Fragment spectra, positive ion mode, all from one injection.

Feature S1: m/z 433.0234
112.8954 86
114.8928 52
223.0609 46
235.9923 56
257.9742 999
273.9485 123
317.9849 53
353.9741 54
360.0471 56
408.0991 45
Likely inorganic or metal-containing ion. (p = 0.80). Retention time: 237 s.

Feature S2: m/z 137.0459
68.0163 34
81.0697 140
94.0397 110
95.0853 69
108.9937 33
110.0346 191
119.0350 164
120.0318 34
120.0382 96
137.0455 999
C5H5N4O+; most likely C5H4N4O as [M+H]+. No structure assigned. The call may need more than this one scan. (p = 0.70). Retention time: 240 s.
Assigned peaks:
94.0397 C4H4N3+ (loss of HNCO)
110.0346 C4H4N3O+ (loss of HCN)
119.0350 C5H3N4+ (loss of H2O)
137.0455 C5H5N4O+ precursor
Possible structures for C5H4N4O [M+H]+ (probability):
Hypoxanthine, Oc1ncnc2nc[nH]c12: 0.49
Allopurinol, Oc1ncnc2n[nH]cc12: 0.05
not listed: 0.46

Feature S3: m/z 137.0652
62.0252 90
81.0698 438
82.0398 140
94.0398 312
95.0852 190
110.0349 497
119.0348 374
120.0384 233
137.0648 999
Ion formula C5H6N5+; adduct and structure open. What was isolated is the M+1 isotope of that ion. Retention time: 254 s.

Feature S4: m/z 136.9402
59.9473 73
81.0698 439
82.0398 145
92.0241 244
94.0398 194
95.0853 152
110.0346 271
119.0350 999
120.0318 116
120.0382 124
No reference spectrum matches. No formula scored well. Retention time: 283 s.

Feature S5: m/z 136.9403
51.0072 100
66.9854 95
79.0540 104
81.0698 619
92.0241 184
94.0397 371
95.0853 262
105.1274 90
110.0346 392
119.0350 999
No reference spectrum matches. No formula scored well. Retention time: 320 s.

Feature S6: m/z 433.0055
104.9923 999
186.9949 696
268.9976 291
Probably not a sample metabolite as such: salt cluster ion, C10H15O10Na6+. (p = 0.87). Retention time: 351 s.

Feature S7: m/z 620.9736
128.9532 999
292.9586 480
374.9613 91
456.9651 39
Likely inorganic or metal-containing ion. (p = 0.80). Retention time: 353 s.

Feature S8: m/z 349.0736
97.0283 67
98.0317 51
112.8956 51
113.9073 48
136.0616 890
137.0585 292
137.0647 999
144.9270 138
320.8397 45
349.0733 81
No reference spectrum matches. No formula scored well. Fragments with one fitting formula: 136.0616 C5H6N5+, 97.0283 C5H5O2+. Possible markers: 136.0616 (protonated adenine). Retention time: 382 s.

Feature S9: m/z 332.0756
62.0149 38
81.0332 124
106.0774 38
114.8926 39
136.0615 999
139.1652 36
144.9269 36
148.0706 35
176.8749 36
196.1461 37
[M+H]+ of C10H14N5O6P; probably Deoxyadenosine monophosphate, Nc1ncnc2c1ncn2C1CC(O)C(COP(=O)(O)O)O1 or a near isomer. (p = 0.76). Retention time: 385 s.
Assigned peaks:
81.0332 C5H5O+
136.0615 C5H6N5+ (loss of C5H9O6P)
Possible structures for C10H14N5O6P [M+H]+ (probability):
Deoxyadenosine monophosphate, Nc1ncnc2c1ncn2C1CC(O)C(COP(=O)(O)O)O1: 0.14
not listed: 0.86

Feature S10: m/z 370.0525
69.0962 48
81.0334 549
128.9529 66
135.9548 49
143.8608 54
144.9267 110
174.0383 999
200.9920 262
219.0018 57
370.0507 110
[M+Na]+ of C10H14N5O7P; probably 2'-Deoxyguanosine 5'-monophosphate, Nc1nc(O)c2ncn(C3CC(O)C(COP(=O)(O)O)O3)c2n1 or a near isomer. Class: Organooxygen compounds. (p = 0.80). Retention time: 409 s.
Assigned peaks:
81.0334 C5H5O+
174.0383 C5H5N5NaO+ (loss of C5H9O6P)
200.9920 C5H7NaO5P+ (loss of C5H7N5O2)
370.0507 C10H14N5NaO7P+ precursor
Possible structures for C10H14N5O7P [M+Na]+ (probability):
2'-Deoxyguanosine 5'-monophosphate, Nc1nc(O)c2ncn(C3CC(O)C(COP(=O)(O)O)O3)c2n1: 0.47
8-hydroxy-dAMP, Nc1ncnc2c1nc(O)n2C1CC(O)C(COP(=O)(O)O)O1: 0.09
Zidovudine monophosphate, Cc1cn(C2CC(N=[N+]=[N-])C(COP(=O)(O)O)O2)c(=O)nc1O: 0.03
Nc1nc2ncn(C3CC(O)C(COP(=O)(O)O)O3)c2c(=O)[nH]1: 0.03
not listed: 0.38

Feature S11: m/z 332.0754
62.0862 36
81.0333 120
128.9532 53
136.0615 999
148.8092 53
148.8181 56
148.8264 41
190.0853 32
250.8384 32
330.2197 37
Tentatively Deoxyadenosine monophosphate, Nc1ncnc2c1ncn2C1CC(O)C(COP(=O)(O)O)O1 or a related isomer (C10H14N5O6P, [M+H]+). (p = 0.65). Retention time: 413 s.
Assigned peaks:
81.0333 C5H5O+
136.0615 C5H6N5+ (loss of C5H9O6P)
Possible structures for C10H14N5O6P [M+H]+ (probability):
Deoxyadenosine monophosphate, Nc1ncnc2c1ncn2C1CC(O)C(COP(=O)(O)O)O1: 0.34
not listed: 0.66

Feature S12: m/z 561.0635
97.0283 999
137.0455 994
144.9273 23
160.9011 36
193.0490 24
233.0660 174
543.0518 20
Best ion formula, uncertain: C15H23N4O15P2+. (p = 0.77). Retention time: 416 s.
Assigned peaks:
97.0283 C5H5O2+
137.0455 C5H5N4O+

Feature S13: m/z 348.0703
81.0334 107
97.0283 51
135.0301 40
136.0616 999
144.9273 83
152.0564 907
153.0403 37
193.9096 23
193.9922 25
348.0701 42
[M+H]+ of C10H14N5O7P; probably 3'-AMP, Nc1ncnc2c1ncn2C1OC(CO)C(OP(=O)(O)O)C1O or a near isomer. Class: Purine nucleotides. (p = 0.87). Retention time: 421 s.
Assigned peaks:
81.0334 C5H5O+
97.0283 C5H5O2+
136.0616 C5H6N5+
152.0564 C5H6N5O+ (loss of C5H9O6P)
348.0701 C10H15N5O7P+ precursor
Possible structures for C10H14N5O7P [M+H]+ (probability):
3'-AMP, Nc1ncnc2c1ncn2C1OC(CO)C(OP(=O)(O)O)C1O: 0.22
2'-Adenylic acid, Nc1ncnc2c1ncn2C1OC(CO)C(O)C1OP(=O)(O)O: 0.14
adenosine 5'-monophosphate, Nc1ncnc2c1ncn2C1OC(COP(=O)(O)O)C(O)C1O: 0.05
not listed: 0.59

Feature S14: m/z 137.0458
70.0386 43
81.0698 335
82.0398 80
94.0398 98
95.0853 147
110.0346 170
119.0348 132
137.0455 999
Tentatively Hypoxanthine, Oc1ncnc2nc[nH]c12 (C5H4N4O, [M+H]+). Retention time: 433 s.

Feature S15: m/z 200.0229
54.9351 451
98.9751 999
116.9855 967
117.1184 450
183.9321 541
Likely inorganic or metal-containing ion. (p = 0.65). Retention time: 434 s.

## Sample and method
Acquired on: Thermo Fusion
Method: positive ion mode
Material: metabolite standards
Run type: standard
Project: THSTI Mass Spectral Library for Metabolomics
